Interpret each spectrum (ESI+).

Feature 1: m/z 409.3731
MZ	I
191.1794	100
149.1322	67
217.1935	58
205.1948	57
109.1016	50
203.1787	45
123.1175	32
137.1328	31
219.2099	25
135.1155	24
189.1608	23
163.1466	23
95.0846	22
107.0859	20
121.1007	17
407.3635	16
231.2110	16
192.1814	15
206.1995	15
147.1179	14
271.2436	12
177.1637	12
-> Small ions: 137.1328 C10H17+, 123.1175 C9H15+, 109.1016 C8H13+, 107.0859 C8H11+. No confident formula. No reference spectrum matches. It comes off at 19.8 min.

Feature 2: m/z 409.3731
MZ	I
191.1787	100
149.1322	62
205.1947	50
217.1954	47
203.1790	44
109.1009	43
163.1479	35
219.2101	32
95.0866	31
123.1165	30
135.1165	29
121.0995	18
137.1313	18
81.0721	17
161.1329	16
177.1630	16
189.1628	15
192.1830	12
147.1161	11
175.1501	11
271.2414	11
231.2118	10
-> Small ions: 95.0866 C7H11+. No confident formula. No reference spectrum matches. It comes off at 19.6 min.

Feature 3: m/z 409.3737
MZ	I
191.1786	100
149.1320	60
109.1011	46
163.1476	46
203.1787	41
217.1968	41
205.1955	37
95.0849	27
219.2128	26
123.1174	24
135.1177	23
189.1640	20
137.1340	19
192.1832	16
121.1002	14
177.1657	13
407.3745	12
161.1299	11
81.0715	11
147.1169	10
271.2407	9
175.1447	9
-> Small ions: 137.1340 C10H17+, 135.1177 C10H15+, 123.1174 C9H15+, 81.0715 C6H9+. Tentative formulas, best first: C25H49N2O2+ (score 0.17, explains 89%). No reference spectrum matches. It comes off at 19.6 min.

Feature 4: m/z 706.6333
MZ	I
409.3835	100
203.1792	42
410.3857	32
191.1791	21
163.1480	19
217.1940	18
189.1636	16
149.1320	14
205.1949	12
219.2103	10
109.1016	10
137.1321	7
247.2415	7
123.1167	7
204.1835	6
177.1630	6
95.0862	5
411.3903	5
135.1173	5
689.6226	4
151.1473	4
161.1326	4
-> Small ions: 109.1016 C8H13+, 95.0862 C7H11+. No confident formula. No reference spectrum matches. It comes off at 19.6 min.

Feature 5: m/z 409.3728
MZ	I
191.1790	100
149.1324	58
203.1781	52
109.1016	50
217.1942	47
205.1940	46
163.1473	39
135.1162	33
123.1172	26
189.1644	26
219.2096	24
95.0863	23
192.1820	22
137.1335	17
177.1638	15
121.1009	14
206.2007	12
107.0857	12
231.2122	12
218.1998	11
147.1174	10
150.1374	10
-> Small ions: 137.1335 C10H17+, 123.1172 C9H15+, 109.1016 C8H13+, 95.0863 C7H11+. No confident formula. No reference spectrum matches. It comes off at 19.6 min.

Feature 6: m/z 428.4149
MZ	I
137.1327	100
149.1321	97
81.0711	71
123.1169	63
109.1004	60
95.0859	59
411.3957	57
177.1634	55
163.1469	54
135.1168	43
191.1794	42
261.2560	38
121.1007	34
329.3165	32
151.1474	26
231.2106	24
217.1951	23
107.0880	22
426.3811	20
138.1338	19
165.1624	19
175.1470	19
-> Small ions: 137.1327 C10H17+, 95.0859 C7H11+, 81.0711 C6H9+. No confident formula. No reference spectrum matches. It comes off at 19.9 min.

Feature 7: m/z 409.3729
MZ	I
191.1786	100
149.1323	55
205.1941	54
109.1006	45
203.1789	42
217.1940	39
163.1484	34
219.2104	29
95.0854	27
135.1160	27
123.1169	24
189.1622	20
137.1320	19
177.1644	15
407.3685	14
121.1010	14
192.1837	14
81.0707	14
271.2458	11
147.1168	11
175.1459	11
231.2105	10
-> Small ions: 163.1484 C12H19+, 81.0707 C6H9+. No confident formula. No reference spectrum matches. It comes off at 19.9 min.

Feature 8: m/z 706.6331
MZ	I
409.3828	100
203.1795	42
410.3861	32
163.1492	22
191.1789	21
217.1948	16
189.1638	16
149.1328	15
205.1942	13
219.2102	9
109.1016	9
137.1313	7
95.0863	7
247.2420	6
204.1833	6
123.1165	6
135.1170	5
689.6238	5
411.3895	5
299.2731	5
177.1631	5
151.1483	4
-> Small ions: 163.1492 C12H19+, 149.1328 C11H17+, 109.1016 C8H13+, 95.0863 C7H11+. No confident formula. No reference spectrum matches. It comes off at 19.6 min.

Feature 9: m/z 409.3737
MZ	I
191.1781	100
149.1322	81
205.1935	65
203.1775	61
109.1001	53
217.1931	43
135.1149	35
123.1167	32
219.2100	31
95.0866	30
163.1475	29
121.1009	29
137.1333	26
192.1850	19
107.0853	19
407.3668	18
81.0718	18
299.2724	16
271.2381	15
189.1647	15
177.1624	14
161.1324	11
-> Small ions: 137.1333 C10H17+, 95.0866 C7H11+. Tentative formulas, best first: C25H49N2O2+ (score 0.18, explains 96%). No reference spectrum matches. It comes off at 19.8 min.

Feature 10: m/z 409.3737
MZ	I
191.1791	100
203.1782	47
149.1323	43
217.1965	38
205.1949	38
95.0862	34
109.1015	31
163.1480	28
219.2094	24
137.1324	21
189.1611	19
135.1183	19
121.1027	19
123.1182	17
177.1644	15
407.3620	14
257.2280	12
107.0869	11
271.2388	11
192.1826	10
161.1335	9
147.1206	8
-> Small ions: 135.1183 C10H15+, 123.1182 C9H15+, 121.1027 C9H13+, 109.1015 C8H13+, 107.0869 C8H11+, 95.0862 C7H11+. No confident formula. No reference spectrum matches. It comes off at 19.9 min.

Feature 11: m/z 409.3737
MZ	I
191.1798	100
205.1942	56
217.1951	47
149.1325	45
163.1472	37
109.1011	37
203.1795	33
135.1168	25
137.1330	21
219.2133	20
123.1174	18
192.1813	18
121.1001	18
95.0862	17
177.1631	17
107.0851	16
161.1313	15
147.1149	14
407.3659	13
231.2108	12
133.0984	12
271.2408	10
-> Small ions: 137.1330 C10H17+, 123.1174 C9H15+, 95.0862 C7H11+. No confident formula. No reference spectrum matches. It comes off at 19.9 min.

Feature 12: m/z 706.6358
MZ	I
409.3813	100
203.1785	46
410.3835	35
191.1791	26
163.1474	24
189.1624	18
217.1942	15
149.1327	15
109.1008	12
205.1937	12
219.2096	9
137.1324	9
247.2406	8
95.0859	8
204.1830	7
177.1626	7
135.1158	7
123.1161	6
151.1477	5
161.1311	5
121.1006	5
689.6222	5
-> Small ions: 149.1327 C11H17+, 95.0859 C7H11+. No confident formula. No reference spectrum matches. It comes off at 19.8 min.

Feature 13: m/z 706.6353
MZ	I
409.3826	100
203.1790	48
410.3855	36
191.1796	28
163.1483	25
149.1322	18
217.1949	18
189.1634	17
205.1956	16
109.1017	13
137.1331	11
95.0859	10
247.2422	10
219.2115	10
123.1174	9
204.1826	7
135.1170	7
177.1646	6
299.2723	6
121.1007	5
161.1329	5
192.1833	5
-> Small ions: 137.1331 C10H17+, 123.1174 C9H15+, 109.1017 C8H13+, 95.0859 C7H11+. No confident formula. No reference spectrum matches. It comes off at 19.8 min.

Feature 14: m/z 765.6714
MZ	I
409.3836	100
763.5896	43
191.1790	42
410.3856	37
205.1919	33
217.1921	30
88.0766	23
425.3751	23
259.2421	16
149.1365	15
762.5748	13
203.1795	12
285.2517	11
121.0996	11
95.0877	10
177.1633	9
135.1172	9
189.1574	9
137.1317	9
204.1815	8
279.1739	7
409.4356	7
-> Small ions: 135.1172 C10H15+, 88.0766 C4H10NO+. No confident formula. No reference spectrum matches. It comes off at 19.9 min.

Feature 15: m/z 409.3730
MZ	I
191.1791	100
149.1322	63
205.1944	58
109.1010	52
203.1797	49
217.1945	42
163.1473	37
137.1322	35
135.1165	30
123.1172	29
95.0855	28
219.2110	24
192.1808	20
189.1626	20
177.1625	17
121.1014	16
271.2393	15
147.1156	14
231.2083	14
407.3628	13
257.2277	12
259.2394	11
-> Small ions: 123.1172 C9H15+, 121.1014 C9H13+. No confident formula. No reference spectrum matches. It comes off at 19.9 min.

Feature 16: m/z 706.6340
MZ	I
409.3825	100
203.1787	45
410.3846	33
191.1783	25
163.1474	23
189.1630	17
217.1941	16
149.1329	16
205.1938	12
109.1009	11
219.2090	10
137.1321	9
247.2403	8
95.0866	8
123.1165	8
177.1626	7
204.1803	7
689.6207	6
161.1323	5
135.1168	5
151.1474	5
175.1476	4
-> Small ions: 149.1329 C11H17+, 95.0866 C7H11+. No confident formula. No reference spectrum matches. It comes off at 19.8 min.

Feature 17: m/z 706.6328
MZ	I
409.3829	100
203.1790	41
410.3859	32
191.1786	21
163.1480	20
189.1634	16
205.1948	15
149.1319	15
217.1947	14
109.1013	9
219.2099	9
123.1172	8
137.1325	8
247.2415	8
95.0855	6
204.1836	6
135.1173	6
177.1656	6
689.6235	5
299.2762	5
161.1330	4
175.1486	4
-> Small ions: 135.1173 C10H15+, 123.1172 C9H15+. No confident formula. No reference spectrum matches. It comes off at 19.6 min.

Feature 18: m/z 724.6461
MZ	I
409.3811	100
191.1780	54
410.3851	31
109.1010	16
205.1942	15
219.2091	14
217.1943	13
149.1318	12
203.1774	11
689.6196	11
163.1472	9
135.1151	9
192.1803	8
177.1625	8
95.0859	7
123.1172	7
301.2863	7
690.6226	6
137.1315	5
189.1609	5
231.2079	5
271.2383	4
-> Small ions: 123.1172 C9H15+, 95.0859 C7H11+. No confident formula. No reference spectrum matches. It comes off at 19.8 min.

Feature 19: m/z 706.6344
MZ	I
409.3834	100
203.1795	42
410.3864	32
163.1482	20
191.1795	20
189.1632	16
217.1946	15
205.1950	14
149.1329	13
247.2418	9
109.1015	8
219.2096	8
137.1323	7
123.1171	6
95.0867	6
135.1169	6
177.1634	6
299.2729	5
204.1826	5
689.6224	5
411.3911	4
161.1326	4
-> Small ions: 149.1329 C11H17+, 123.1171 C9H15+, 109.1015 C8H13+, 95.0867 C7H11+. No confident formula. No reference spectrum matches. It comes off at 19.6 min.

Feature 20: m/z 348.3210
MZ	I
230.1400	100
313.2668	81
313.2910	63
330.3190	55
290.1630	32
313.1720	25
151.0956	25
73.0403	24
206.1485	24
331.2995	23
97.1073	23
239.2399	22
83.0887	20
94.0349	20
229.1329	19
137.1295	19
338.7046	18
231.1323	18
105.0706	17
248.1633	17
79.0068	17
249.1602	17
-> Small ions: 73.0403 C2H5N2O+. No confident formula. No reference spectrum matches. It comes off at 19.6 min.

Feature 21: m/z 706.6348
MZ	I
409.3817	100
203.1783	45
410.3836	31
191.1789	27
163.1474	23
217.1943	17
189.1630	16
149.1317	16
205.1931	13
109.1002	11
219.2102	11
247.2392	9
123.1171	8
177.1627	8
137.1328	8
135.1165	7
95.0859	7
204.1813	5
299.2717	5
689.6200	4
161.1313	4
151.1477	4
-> Small ions: 137.1328 C10H17+, 123.1171 C9H15+, 95.0859 C7H11+. No confident formula. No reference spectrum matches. It comes off at 19.8 min.

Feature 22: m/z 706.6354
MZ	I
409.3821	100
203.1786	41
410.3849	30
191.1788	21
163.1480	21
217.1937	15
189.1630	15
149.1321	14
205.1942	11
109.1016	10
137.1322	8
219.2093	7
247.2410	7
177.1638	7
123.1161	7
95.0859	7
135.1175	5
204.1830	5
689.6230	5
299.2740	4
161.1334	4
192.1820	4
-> Small ions: 135.1175 C10H15+, 109.1016 C8H13+, 95.0859 C7H11+. No confident formula. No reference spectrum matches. It comes off at 19.8 min.

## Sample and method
Source given for the study: eudicotyledons
MS platform: Maxis II q-TOF
Preparation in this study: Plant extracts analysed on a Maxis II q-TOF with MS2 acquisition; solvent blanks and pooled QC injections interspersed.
Material: stem
Dataset: Various plant parts
MassIVE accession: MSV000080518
